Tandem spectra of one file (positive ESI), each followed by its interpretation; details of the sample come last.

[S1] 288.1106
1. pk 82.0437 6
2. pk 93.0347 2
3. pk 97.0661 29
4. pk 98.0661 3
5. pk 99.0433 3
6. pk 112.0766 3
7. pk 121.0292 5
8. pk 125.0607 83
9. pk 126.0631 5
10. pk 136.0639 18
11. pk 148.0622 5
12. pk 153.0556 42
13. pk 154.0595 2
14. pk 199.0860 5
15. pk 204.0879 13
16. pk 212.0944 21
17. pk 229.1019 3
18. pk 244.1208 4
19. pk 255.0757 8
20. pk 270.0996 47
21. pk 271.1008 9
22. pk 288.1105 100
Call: Best ion formula, uncertain: C13H14N5O3+. Confidence 0.53. Observed at 15 s.
Peaks:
  288.1105 precursor
  270.0996 C13H12N5O2+ loss of H2O
  244.1208 C12H14N5O+ loss of CO2
  212.0944 C11H10N5+ loss of C2H4O3
  204.0879 C9H10N5O+ loss of C4H4O2
  153.0556 C8H9O3+
  148.0622 C6H6N5+
  125.0607 C7H9O2+
  121.0292 C7H5O2+
  97.0661 C6H9O+

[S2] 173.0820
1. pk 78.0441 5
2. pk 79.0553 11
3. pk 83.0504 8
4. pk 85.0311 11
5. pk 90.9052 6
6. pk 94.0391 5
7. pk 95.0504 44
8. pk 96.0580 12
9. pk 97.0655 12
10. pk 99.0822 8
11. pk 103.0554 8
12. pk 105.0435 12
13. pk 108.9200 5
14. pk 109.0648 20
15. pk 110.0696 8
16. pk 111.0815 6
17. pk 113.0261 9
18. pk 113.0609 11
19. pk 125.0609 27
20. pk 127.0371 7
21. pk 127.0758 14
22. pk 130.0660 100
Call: Best ion formula, uncertain: C8H13O4+. Confidence 0.65. Observed at 74 s.
Peaks:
  127.0758 C7H11O2+ loss of CH2O2
  125.0609 C7H9O2+ loss of CH4O2
  113.0609 C6H9O2+ loss of C2H4O2
  111.0815 C7H11O+ loss of CH2O3
  109.0648 C7H9O+ loss of CH2O2 + H2O
  99.0822 C6H11O+ loss of C2H2O3
  97.0655 C6H9O+ loss of C2H4O3
  95.0504 C6H7O+ loss of C2H6O3
  83.0504 C5H7O+ loss of C3H6O3
  79.0553 C6H7+ loss of C2H6O4

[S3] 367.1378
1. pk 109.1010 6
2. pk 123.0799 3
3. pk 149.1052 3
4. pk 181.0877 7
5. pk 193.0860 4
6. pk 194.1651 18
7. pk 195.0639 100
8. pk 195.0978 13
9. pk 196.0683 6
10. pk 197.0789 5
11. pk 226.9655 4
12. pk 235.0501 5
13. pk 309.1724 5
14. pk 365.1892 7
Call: Best ion formula, uncertain: C16H24NaO8+. Confidence 0.74. Observed at 77 s.
Peaks:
  197.0789 C8H14NaO4+
  195.0639 C8H12NaO4+
  181.0877 C10H13O3+
  109.1010 C8H13+

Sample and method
Species: Penicillium brevicompactum
Acquired on: impact HD
Preparation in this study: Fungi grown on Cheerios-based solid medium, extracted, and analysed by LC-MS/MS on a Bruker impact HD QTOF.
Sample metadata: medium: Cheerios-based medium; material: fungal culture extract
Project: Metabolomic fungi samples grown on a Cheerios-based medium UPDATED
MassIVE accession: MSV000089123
